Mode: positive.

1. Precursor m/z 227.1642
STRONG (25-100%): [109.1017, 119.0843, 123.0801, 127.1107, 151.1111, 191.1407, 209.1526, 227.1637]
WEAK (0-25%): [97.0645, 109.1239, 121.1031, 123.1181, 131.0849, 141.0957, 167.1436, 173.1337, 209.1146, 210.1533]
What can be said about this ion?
The ion is C13H23O3+. Retention 181 s.

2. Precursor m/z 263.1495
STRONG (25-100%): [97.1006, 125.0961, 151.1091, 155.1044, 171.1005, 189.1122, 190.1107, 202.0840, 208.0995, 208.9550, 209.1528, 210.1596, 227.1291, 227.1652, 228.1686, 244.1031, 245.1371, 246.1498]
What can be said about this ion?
Ion formula probably C12H23O6+. Much of the strong signal is not assigned to this ion. Retention 182 s.

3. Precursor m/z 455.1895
STRONG (25-100%): [239.0896 [C10H16NaO5+]]
WEAK (0-25%): [151.0383 [C8H7O3+], 181.0549, 192.0712, 231.0645 [C13H11O4+], 239.1258 [C11H20NaO4+], 240.0920, 241.1088, 307.1142 [C14H20NaO6+], 309.0753, 313.0937, 349.1606 [C17H26NaO6+], 363.1566, 365.1834, 366.1984, 437.2091, 439.2784, 453.2473]
What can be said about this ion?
Ion formula probably C20H32NaO10+. Retention 177 s.

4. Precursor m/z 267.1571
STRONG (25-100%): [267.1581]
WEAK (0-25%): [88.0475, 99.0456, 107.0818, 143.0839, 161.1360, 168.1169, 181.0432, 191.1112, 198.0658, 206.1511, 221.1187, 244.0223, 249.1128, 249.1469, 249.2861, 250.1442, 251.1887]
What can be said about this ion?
Ion formula probably C13H24NaO4+. This ion alone may not settle the call. Retention 180 s.

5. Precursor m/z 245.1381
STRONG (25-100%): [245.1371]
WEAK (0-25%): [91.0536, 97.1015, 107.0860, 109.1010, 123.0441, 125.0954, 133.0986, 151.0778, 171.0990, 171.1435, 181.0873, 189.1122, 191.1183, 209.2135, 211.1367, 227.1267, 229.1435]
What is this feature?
The ion is C12H21O5+. Retention 185 s.

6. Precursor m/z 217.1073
STRONG (25-100%): [173.0806 [C8H13O4+ (C2H4O lost)], 217.1063 [C10H17O5+ precursor]]
WEAK (0-25%): [89.0599 [C4H9O2+], 109.1009 [C8H13+], 111.0445 [C6H7O2+], 113.0629, 119.0699 [C5H11O3+ (C5H6O2 lost)], 135.0482, 139.0721, 141.0909 [C8H13O2+ (C2H4O3 lost)], 155.0710 [C8H11O3+ (C2H6O2 lost)], 156.0703, 180.0867, 182.1306, 186.1066, 196.0424, 199.0952, 201.1128]
What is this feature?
Likely formula C10H16O5 ([M+H]+, ion C10H17O5+). Retention 178 s.

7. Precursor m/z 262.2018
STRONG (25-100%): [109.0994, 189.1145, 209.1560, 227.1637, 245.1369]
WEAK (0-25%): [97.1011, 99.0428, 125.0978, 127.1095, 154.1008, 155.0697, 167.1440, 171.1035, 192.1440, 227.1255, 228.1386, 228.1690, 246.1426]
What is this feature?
Ion formula probably C13H28NO4+. Much of the strong signal is not assigned to this ion. Retention 181 s.

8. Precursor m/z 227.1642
STRONG (25-100%): [109.1011 [C8H13+], 127.1110 [C8H15O+], 209.1529 [C13H21O2+ (H2O lost)], 227.1644 [C13H23O3+ precursor]]
WEAK (0-25%): [99.0439 [C5H7O2+], 119.0852 [C9H11+], 123.0792, 125.0975, 127.0724, 133.1006 [C10H13+ (C3H10O3 lost)], 149.1289, 151.1092, 153.0913 [C9H13O2+ (C4H10O lost)], 163.1155, 167.1432 [C11H19O+ (C2H4O2 lost)], 169.1202, 173.1332 [C13H17+ (3 H2O lost)], 191.1425 [C13H19O+ (2 H2O lost)]]
Identity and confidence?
Likely formula C13H22O3 ([M+H]+, ion C13H23O3+). Retention 184 s.

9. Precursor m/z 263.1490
STRONG (25-100%): [97.0994, 125.0954 [C8H13O+], 135.0829, 151.1095, 189.1120 [C9H17O4+ (C3H6O2 lost)], 227.1272 [C12H19O4+ (2 H2O lost)], 227.1627, 245.1389 [C12H21O5+ (H2O lost)]]
WEAK (0-25%): [107.0864 [C8H11+], 109.1001, 123.0838, 126.1015, 153.0912 [C9H13O2+], 171.1003, 216.1363, 228.1706, 229.1389, 236.0850]
What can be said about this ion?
A weak lead: MG 9:1;O2, C12H22O6, [M+H]+. Retention 179 s.

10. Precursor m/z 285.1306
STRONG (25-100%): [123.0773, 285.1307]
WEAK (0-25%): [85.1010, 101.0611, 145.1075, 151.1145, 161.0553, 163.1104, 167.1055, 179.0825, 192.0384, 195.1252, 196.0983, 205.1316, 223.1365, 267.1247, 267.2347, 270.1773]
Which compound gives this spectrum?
Ion formula probably C12H22NaO6+. This ion alone may not settle the call. Much of the strong signal is not assigned to this ion. Retention 183 s.

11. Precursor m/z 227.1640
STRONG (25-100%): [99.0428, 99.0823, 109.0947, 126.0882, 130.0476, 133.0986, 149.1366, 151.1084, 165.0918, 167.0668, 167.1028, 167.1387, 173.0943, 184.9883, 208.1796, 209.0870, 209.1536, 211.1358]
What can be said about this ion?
Ion formula probably C13H23O3+. Much of the strong signal is not assigned to this ion. Retention 173 s.

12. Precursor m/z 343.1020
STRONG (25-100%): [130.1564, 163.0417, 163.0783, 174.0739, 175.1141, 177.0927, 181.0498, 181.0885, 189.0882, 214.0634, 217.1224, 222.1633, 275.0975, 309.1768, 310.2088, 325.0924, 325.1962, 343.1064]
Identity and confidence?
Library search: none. No confident formula. Mass differences fit C6H10O5 to 181.0498. Retention 173 s.

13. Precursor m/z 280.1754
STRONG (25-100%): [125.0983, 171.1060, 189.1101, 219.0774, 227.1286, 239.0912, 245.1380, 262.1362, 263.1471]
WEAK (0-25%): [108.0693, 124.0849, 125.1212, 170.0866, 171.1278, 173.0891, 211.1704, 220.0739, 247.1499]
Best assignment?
Ion formula probably C12H26NO6+. This scan alone may not settle the call. Much of the strong signal is not assigned to this ion. Retention 179 s.

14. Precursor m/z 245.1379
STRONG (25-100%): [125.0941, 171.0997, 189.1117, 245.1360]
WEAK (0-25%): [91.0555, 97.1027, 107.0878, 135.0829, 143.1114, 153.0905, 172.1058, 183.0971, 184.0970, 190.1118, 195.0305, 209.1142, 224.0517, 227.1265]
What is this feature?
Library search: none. No confident formula. Mass differences fit H2O to 227.1265. Retention 177 s.

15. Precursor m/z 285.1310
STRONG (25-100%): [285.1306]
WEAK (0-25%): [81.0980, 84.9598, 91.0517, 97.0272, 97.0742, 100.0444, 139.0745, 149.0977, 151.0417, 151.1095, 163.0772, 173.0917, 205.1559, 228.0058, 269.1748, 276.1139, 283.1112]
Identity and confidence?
The ion is C12H22NaO6+. This ion alone may not settle the call. Retention 178 s.

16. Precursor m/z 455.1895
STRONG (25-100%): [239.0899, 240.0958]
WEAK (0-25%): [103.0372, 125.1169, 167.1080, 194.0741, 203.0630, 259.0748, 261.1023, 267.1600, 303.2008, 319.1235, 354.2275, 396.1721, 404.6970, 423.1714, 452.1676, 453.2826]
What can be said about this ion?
Ion formula probably C20H32NaO10+. This scan alone may not settle the call. Retention 183 s.

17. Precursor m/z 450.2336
STRONG (25-100%): [173.0809 [C8H13O4+], 217.1076 [C10H17O5+], 234.1329 [C10H20NO5+]]
WEAK (0-25%): [117.0654, 120.0764, 122.0801 [C4H12NO3+], 140.0468, 155.0701 [C8H11O3+], 174.1211, 209.0825, 218.1123, 233.0783, 239.0919 [C12H15O5+], 240.0849, 397.1933, 412.2057, 428.1667, 430.2491]
Best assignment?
Ion formula probably C20H36NO10+. Retention 173 s.

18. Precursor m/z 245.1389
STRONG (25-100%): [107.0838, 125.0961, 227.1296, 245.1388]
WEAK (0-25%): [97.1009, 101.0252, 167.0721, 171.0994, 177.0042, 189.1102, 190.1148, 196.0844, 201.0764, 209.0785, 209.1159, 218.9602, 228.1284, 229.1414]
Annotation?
Ion formula probably C12H21O5+. This scan alone may not settle the call. Retention 182 s.

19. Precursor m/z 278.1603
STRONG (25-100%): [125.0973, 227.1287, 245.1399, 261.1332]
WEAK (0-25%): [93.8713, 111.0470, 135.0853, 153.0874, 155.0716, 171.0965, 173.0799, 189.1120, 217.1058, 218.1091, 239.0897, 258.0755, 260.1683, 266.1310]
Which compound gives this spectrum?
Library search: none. No confident formula. Mass differences fit NH3 to 261.1332. Retention 184 s.

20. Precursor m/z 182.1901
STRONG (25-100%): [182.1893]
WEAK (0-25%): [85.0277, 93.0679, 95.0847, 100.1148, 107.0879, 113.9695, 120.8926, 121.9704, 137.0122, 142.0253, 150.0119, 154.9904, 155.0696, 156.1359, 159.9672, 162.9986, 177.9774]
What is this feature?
Ion formula probably C12H24N+. This scan alone may not settle the call. Retention 174 s.

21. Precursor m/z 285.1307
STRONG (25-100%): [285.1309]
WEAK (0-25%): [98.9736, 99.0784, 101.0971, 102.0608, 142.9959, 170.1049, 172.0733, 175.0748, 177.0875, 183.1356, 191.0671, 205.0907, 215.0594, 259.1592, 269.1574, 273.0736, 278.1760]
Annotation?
Ion formula probably C12H22NaO6+. This ion alone may not settle the call. Retention 181 s.

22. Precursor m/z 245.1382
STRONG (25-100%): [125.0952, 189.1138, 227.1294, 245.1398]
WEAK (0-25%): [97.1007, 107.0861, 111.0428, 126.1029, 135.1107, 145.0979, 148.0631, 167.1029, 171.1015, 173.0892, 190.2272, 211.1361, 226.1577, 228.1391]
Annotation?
Ion formula probably C12H21O5+. Retention 180 s.

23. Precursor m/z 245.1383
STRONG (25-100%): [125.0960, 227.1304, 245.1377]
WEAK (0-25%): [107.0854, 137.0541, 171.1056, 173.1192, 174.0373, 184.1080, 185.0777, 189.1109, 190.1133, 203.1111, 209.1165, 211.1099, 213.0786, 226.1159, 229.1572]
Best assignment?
Ion formula probably C12H21O5+. This scan alone may not settle the call. Much of the strong signal is not assigned to this ion. Retention 181 s.

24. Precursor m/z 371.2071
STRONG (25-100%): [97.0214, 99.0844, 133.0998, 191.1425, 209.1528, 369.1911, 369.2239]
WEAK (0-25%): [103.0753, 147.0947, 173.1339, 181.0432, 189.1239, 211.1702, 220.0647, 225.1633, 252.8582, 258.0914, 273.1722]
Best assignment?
Ion formula probably C19H31O7+. Much of the strong signal is not assigned to this ion. Retention 183 s.

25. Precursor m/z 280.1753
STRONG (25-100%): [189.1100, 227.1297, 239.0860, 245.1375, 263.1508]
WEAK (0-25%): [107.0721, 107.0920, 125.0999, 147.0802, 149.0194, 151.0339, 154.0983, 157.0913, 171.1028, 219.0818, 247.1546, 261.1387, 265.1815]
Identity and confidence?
The ion is C12H26NO6+. This scan alone may not settle the call. Much of the strong signal is not assigned to this ion. Retention 181 s.

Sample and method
Species: Homo sapiens
Instrument: maXis
This injection: method: C18 reverse phase, ESI positive, maXis; material: skin swab; extract: ethanol-water (1:1); clinical group: psoriasis
Data set: Metabolites of psoriasis vs healthy skin Pilot study
Accession: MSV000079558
